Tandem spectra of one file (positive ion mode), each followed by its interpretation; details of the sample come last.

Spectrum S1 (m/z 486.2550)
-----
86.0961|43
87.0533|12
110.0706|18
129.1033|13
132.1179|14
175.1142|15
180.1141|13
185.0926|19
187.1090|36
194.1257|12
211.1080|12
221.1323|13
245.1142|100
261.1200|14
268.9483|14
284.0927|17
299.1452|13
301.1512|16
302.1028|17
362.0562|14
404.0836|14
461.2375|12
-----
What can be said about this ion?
Tentative composition C21H36N5O8+. This scan alone may not settle the call. Retention time: 94 s.
Peaks: 86.0961 = C5H12N+ | 110.0706 = C5H8N3+ | 185.0926 = C8H13N2O3+ | 211.1080 = C10H15N2O3+ | 221.1323 = C17H17+ | 245.1142 = C10H17N2O5+ | 261.1200 = C9H17N4O5+ | 299.1452 = C10H23N2O8+ | 301.1512 = C12H21N4O5+

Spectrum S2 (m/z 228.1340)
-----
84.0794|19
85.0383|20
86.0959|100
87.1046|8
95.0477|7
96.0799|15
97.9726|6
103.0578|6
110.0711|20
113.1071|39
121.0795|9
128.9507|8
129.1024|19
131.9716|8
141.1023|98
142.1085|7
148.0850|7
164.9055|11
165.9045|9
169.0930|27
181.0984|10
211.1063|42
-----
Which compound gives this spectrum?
Tentative composition C10H18N3O3+. Retention time: 93 s.
Chance of each structure for C10H17N3O3 [M+H]+: CC(C)CC1NC(=O)C(CC(N)=O)NC1=O, p=0.38 | Cordycedipeptide A, CCC(C)C1NC(=O)C(CC(N)=O)NC1=O, p=0.19 | something else, p=0.43
Peaks: 86.0959 = C5H12N+ | 96.0799 = C6H10N+ | 110.0711 = C5H8N3+ | 113.1071 = C6H13N2+ | 129.1024 = C6H13N2O+ (loss of C4H5NO2) | 141.1023 = C7H13N2O+ (loss of C3H5NO2)

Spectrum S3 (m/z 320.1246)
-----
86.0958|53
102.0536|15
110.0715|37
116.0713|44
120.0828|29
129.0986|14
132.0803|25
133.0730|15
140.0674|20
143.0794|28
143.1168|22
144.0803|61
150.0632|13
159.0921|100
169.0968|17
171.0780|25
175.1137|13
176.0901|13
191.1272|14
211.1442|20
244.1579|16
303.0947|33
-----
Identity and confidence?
Ion C15H18N3O5+, likely [M+H]+ of C15H17N3O5; structure open. Retention time: 94 s.
Chance of each structure for C15H17N3O5 [M+H]+: Tryptophyl-Aspartate, NC(Cc1c[nH]c2ccccc12)C(=O)NC(CC(=O)O)C(=O)O, p=0.38 | aspartyltryptophan, NC(CC(=O)O)C(=O)NC(Cc1c[nH]c2ccccc12)C(=O)O, p=0.06 | CC(NC(=O)C(N)Cc1c[nH]c2ccccc12)(C(=O)O)C(=O)O (in silico), p=0.05 | something else, p=0.51
Peaks: 86.0958 = C5H12N+ | 110.0715 = C5H8N3+ | 116.0713 = C5H10NO2+ | 132.0803 = C9H10N+ | 144.0803 = C10H10N+ | 159.0921 = C10H11N2+ | 169.0968 = C8H13N2O2+ | 171.0780 = C10H9N3+•

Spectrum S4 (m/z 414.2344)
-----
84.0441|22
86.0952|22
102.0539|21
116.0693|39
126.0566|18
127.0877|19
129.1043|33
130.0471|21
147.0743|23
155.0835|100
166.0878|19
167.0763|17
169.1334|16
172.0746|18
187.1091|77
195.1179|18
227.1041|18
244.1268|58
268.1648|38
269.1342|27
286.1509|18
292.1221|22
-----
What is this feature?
Tentative composition C18H32N5O6+. This scan alone may not settle the call. Retention time: 99 s.

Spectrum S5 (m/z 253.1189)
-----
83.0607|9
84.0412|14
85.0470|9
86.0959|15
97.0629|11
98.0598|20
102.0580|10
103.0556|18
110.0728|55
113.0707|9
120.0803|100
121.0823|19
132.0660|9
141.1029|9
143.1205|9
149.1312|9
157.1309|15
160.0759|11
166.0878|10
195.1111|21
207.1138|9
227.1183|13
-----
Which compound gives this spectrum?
Ion C12H17N2O4+, likely [M+H]+ of C12H16N2O4; structure open. Retention time: 96 s.
Chance of each structure for C12H16N2O4 [M+H]+: H-Phe-Ser-OH, NC(Cc1ccccc1)C(=O)NC(CO)C(=O)O, p=0.14 | Ser-phe, NC(CO)C(=O)NC(Cc1ccccc1)C(=O)O, p=0.10 | something else, p=0.76
Peaks: 83.0607 = C4H7N2+ | 86.0959 = C5H12N+ | 98.0598 = C5H8NO+ | 113.0707 = C5H9N2O+ | 120.0803 = C8H10N+ | 132.0660 = C5H10NO3+ | 141.1029 = C7H13N2O+ | 160.0759 = C10H10NO+ (loss of C2H7NO3) | 207.1138 = C11H15N2O2+ (loss of CH2O2)

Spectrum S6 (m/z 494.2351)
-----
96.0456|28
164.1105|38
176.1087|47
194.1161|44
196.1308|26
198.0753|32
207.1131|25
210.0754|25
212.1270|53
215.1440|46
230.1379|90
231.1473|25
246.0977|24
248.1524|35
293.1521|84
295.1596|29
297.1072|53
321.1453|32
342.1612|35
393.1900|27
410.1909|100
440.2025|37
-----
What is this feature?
Ion C20H36N3O11+, likely [M+H]+ of C20H35N3O11; structure open. This scan alone may not settle the call. Retention time: 93 s.
Peaks: 198.0753 = C9H12NO4+ | 207.1131 = C11H15N2O2+ | 210.0754 = C10H12NO4+ | 212.1270 = C11H18NO3+ | 215.1440 = C15H19O+ | 230.1379 = C11H20NO4+ | 246.0977 = C10H16NO6+ | 248.1524 = C14H20N2O2+• | 393.1900 = C19H27N3O6+• | 410.1909 = C19H28N3O7+ (loss of CH8O4) | 440.2025 = C20H30N3O8+ (loss of 3 H2O)

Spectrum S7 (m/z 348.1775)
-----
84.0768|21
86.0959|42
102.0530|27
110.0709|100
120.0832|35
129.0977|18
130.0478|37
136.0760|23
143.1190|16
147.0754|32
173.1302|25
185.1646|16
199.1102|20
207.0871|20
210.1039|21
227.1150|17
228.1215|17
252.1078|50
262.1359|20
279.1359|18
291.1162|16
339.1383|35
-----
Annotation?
Tentative composition C14H26N3O7+. This scan alone may not settle the call. Retention time: 98 s.

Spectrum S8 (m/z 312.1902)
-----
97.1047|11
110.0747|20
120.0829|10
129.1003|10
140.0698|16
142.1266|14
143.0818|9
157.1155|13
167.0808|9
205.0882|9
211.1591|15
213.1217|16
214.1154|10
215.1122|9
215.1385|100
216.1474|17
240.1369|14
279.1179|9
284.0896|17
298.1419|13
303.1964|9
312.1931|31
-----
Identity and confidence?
Tentative composition C15H26N3O4+. This scan alone may not settle the call. Retention time: 94 s.
Peaks: 140.0698 = C7H10NO2+ | 143.0818 = C6H11N2O2+ | 167.0808 = C8H11N2O2+ | 215.1385 = C10H19N2O3+ (loss of C5H7NO) | 240.1369 = C13H20O4+• | 312.1931 = C15H26N3O4+ (precursor)

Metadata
Organism: Cutibacterium acnes
Mass spectrometer: maXis
Preparation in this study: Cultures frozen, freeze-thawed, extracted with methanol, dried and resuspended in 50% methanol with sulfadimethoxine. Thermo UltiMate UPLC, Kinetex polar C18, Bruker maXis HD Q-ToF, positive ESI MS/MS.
Sample: medium: reinforced clostridial medium with bile salts; time: 72 h anaerobic incubation; extract: methanol; method: polar C18 reverse phase, positive ESI, maXis Q-ToF; strain: Propionibacterium acnes HL027PA1; material: bacterial culture
Data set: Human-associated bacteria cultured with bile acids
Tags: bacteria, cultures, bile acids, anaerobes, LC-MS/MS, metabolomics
